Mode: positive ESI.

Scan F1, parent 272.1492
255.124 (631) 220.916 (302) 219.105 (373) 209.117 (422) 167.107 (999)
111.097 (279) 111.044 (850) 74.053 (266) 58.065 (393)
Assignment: Tentative composition C13H22NO5+. Confidence 0.83. The spectrum may be mixed. tR 1.4 min. Energy setting: 30.
Peaks: m/z 111.044 C6H7O2+ loss of C7H15NO3; m/z 167.107 C10H15O2+ loss of C3H7NO3; m/z 209.117 C12H17O3+ loss of CH5NO2

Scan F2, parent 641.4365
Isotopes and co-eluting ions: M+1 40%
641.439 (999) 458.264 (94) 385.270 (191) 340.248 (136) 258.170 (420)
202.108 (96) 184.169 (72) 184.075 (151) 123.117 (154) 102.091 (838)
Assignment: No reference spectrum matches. No confident formula. Small ions: 123.117 C9H15+, 102.091 C5H12NO+. tR 1.4 min. Energy setting: 30.

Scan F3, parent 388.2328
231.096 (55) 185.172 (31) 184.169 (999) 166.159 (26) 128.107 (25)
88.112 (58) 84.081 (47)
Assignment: Tentative composition C19H34NO7+. This scan alone may not settle the call. Confidence 0.84. The spectrum may be mixed. tR 1.4 min. Energy setting: 30.
Peaks: m/z 84.081 C5H10N+; m/z 88.112 C5H14N+; m/z 184.169 C11H22NO+

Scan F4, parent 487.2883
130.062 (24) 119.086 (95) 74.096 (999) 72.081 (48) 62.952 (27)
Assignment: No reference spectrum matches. No confident formula. Small ions: 119.086 C9H11+, 74.096 C4H12N+. tR 1.3 min. Energy setting: 30.

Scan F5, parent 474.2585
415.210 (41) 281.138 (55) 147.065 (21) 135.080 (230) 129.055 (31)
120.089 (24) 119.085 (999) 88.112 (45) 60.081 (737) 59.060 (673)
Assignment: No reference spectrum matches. No confident formula. Small ions: 135.080 C9H11O+, 119.085 C9H11+, 60.081 C3H10N+, 59.060 C2H7N2+. tR 1.3 min. Energy setting: 30.

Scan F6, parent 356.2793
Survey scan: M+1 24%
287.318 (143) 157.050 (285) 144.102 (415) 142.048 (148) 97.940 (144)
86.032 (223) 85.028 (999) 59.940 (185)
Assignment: A weak lead: CAR 13:1, C20H38NO4, [M]+. Confidence 0.51. tR 1.2 min. Energy setting: 30.
Peaks: m/z 85.028 C4H5O2+; m/z 144.102 C7H14NO2+; m/z 157.050 C7H9O4+ loss of C13H29N

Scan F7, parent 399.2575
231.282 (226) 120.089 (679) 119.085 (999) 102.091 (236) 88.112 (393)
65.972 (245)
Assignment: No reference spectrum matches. No confident formula. Small ions: 119.085 C9H11+, 102.091 C5H12NO+, 88.112 C5H14N+. tR 1.3 min. Energy setting: 30.

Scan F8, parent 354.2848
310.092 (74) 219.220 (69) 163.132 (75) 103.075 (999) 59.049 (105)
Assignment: Tentative composition C17H40NO6+. Confidence 0.85. The spectrum may be mixed. tR 1.5 min. Energy setting: 30.
Peaks: m/z 59.049 C3H7O+; m/z 103.075 C5H11O2+; m/z 163.132 C8H19O3+ loss of C9H21NO3

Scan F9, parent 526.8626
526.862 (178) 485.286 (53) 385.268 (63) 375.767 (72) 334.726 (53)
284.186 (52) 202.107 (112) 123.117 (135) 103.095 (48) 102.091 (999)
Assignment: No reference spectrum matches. No confident formula. Small ions: 123.117 C9H15+, 102.091 C5H12NO+. tR 1.3 min. Energy setting: 30.

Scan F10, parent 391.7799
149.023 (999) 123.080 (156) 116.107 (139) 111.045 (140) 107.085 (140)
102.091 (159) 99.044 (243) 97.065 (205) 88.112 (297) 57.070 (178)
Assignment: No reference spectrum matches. No confident formula. Small ions: 116.107 C6H14NO+, 107.085 C8H11+, 102.091 C5H12NO+, 99.044 C5H7O2+, 97.065 C6H9O+, 88.112 C5H14N+, 57.070 C4H9+. The spectrum may be mixed. tR 1.3 min. Energy setting: 30.

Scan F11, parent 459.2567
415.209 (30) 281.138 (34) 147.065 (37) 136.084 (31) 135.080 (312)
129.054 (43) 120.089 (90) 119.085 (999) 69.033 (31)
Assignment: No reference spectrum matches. No confident formula. Small ions: 135.080 C9H11O+, 119.085 C9H11+. tR 1.2 min. Energy setting: 30.

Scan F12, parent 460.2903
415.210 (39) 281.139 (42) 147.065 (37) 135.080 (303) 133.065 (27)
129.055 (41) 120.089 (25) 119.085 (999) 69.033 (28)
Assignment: Tentative composition C23H42NO8+. The call may need more than this one scan. Confidence 0.51. The spectrum may be mixed. tR 1.4 min. Energy setting: 30.
Peaks: m/z 119.085 C9H11+; m/z 129.055 C6H9O3+; m/z 135.080 C9H11O+

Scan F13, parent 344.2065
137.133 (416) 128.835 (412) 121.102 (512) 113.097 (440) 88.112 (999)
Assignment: Tentative composition C17H30NO6+. Confidence 0.54. The spectrum may be mixed. tR 1.4 min. Energy setting: 30.
Peaks: m/z 88.112 C5H14N+; m/z 113.097 C7H13O+; m/z 121.102 C9H13+; m/z 137.133 C10H17+

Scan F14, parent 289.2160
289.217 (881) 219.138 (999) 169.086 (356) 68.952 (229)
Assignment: Tentative composition C19H29O2+. Confidence 0.88. The spectrum may be mixed. tR 1.4 min. Energy setting: 30.
Peaks: m/z 219.138 C14H19O2+ loss of C5H10; m/z 289.217 C19H29O2+ (precursor)

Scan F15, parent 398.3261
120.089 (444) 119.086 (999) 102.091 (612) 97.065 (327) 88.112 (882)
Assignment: Tentative composition C23H44NO4+. This scan alone may not settle the call. Confidence 0.85. The spectrum may be mixed. tR 1.4 min. Energy setting: 30.
Peaks: m/z 88.112 C5H14N+; m/z 97.065 C6H9O+; m/z 102.091 C5H12NO+; m/z 119.086 C9H11+

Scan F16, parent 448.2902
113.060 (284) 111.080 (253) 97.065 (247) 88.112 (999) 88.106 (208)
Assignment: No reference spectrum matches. Tentative formulas, best first: C22H42NO8+ (67% of fragment height). If C22H42NO8+: peaks explained: 113.060 C6H9O2+, 111.080 C7H11O+, 97.065 C6H9O+. The spectrum may be mixed. tR 1.4 min. Energy setting: 30.

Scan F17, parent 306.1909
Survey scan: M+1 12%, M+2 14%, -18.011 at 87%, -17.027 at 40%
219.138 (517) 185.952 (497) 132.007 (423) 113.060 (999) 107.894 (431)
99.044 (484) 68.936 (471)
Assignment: Tentative composition C14H28NO6+. This scan alone may not settle the call. tR 1.4 min. Energy setting: 30.

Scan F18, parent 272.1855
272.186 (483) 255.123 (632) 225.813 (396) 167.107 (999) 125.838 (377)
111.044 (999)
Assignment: The ion is C14H26NO4+. This scan alone may not settle the call. Confidence 0.91. The spectrum may be mixed. tR 1.4 min. Energy setting: 30.
Peaks: m/z 111.044 C6H7O2+ loss of C8H19NO2; m/z 167.107 C10H15O2+ loss of C4H11NO2; m/z 272.186 C14H26NO4+ (precursor)

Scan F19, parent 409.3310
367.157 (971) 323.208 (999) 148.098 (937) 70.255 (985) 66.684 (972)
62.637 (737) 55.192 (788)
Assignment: Tentative composition C25H45O4+. This scan alone may not settle the call. Much of the strong signal is not assigned to this ion. The spectrum may be mixed. tR 1.4 min. Energy setting: 30.

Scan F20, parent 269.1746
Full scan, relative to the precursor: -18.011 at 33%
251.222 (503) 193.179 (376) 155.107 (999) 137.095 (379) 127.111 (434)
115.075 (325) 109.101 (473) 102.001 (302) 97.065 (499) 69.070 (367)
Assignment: Tentative composition C15H25O4+. Confidence 0.56. tR 1.2 min. Energy setting: 30.
Peaks: m/z 69.070 C5H9+; m/z 97.065 C6H9O+ loss of C9H16O3; m/z 109.101 C8H13+ loss of C7H12O4; m/z 115.075 C6H11O2+ loss of C9H14O2; m/z 127.111 C8H15O+ loss of C7H10O3; m/z 137.095 C9H13O+ loss of C6H12O3

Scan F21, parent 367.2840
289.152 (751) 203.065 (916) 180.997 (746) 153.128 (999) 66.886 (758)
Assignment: The ion is C22H39O4+. This scan alone may not settle the call. Much of the strong signal is not assigned to this ion. tR 1.3 min. Energy setting: 30.

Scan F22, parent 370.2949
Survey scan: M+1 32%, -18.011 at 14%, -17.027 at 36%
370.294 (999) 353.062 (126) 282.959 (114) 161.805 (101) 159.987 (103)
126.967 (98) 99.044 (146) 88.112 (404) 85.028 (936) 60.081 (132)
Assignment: The ion is C21H40NO4+. Confidence 0.98. tR 1.4 min. Energy setting: 30.
Peaks: m/z 60.081 C3H10N+; m/z 85.028 C4H5O2+; m/z 88.112 C5H14N+; m/z 99.044 C5H7O2+; m/z 370.294 C21H40NO4+ (precursor)

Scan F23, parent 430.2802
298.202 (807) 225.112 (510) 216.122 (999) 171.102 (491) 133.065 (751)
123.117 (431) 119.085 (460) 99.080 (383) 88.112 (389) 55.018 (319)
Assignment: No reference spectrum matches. No confident formula. Small ions: 123.117 C9H15+, 119.085 C9H11+, 99.080 C6H11O+, 88.112 C5H14N+, 55.018 C3H3O+. tR 1.3 min. Energy setting: 30.

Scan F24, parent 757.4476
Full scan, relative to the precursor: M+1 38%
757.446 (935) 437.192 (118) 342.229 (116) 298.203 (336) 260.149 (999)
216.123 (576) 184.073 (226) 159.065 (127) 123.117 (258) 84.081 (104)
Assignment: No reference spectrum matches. Tentative formulas, best first: C38H65N2O13+ (73% of fragment height). Small ions: 159.065 C7H11O4+, 84.081 C5H10N+. tR 1.3 min. Energy setting: 30.

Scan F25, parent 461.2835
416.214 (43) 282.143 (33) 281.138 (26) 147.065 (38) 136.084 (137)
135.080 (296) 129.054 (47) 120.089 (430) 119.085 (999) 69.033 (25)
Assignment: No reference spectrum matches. Tentative formulas, best first: C26H41N2O3S+ (87% of fragment height). Small ions: 135.080 C9H11O+, 119.085 C9H11+. tR 1.2 min. Energy setting: 30.

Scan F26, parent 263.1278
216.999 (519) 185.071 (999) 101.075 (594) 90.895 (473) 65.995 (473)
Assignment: Tentative composition C15H19O4+. This scan alone may not settle the call. Much of the strong signal is not assigned to this ion. tR 1.3 min. Energy setting: 30.

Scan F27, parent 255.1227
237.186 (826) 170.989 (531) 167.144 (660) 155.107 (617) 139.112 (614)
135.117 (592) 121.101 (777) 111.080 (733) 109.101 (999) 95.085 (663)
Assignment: Tentative composition C13H19O5+. This scan alone may not settle the call. Confidence 0.74. The spectrum may be mixed. tR 1.3 min. Energy setting: 30.
Peaks: m/z 95.085 C7H11+ loss of C6H8O5; m/z 109.101 C8H13+ loss of C5H6O5; m/z 111.080 C7H11O+ loss of C6H8O4; m/z 121.101 C9H13+ loss of C4H6O5; m/z 135.117 C10H15+ loss of C3H4O5; m/z 139.112 C9H15O+ loss of C4H4O4; m/z 155.107 C9H15O2+ loss of C4H4O3; m/z 167.144 C11H19O+ loss of C2O4

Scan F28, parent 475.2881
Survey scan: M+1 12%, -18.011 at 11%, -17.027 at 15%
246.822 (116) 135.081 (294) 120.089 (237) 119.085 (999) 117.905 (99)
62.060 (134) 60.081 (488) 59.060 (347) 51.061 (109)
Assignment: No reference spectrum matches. No confident formula. Small ions: 135.081 C9H11O+, 119.085 C9H11+, 62.060 C2H8NO+, 60.081 C3H10N+, 59.060 C2H7N2+. tR 1.3 min. Energy setting: 30.

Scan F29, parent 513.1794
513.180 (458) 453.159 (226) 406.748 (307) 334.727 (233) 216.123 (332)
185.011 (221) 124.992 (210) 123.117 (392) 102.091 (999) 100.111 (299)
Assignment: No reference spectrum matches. No confident formula. Small ions: 123.117 C9H15+, 102.091 C5H12NO+, 100.111 C6H14N+. The spectrum may be mixed. tR 1.3 min. Energy setting: 30.

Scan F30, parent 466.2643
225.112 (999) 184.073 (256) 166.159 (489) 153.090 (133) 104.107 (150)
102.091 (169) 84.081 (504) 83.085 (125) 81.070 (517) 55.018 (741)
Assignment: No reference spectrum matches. Tentative formulas, best first: C21H40NO10+ (79% of fragment height). If C21H40NO10+: fragments: 225.112 C12H17O4+, 166.159 C11H20N+, 153.090 C9H13O2+, 83.085 C6H11+, 81.070 C6H9+, 55.018 C3H3O+. The spectrum may be mixed. tR 1.5 min. Energy setting: 30.

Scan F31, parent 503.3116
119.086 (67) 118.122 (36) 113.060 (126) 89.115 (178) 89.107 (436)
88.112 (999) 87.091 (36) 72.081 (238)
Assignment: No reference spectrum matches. Tentative formulas, best first: C28H43N2O6+ (88% of fragment height). If C28H43N2O6+: fragments: 119.086 C9H11+, 113.060 C6H9O2+, 89.107 C4H13N2+, 88.112 C5H14N+, 72.081 C4H10N+. The spectrum may be mixed. tR 1.3 min. Energy setting: 30.

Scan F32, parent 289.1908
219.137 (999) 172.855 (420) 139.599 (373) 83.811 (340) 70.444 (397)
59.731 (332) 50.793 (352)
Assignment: Tentative composition C17H25N2O2+. This scan alone may not settle the call. Much of the strong signal is not assigned to this ion. The spectrum may be mixed. tR 1.2 min. Energy setting: 30.

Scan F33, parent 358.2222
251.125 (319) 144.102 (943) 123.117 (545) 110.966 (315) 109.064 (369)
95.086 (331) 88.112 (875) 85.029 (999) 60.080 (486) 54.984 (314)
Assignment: Tentative composition C18H32NO6+. Likely class: Fatty Acyls. Confidence 0.88. The spectrum may be mixed. tR 1.4 min. Energy setting: 30.
Peaks: m/z 60.080 C3H10N+; m/z 85.029 C4H5O2+; m/z 88.112 C5H14N+; m/z 109.064 C7H9O+; m/z 123.117 C9H15+; m/z 144.102 C7H14NO2+

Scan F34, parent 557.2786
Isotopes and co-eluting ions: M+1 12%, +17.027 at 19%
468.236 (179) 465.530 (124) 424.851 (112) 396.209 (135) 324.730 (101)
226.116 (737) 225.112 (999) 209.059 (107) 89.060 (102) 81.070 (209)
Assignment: C27H42NO11+; most likely C27H38O11 as [M+NH4]+. No structure assigned. Likely class: Carboxylic acids and derivatives. The selected precursor is its M+1 isotope peak. Confidence 0.80. tR 1.4 min. Energy setting: 30.

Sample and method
Instrument: Thermo Orbitrap ID-X Tribrid
Run type: pooled QC
Method: positive mode lipidomics, C18
This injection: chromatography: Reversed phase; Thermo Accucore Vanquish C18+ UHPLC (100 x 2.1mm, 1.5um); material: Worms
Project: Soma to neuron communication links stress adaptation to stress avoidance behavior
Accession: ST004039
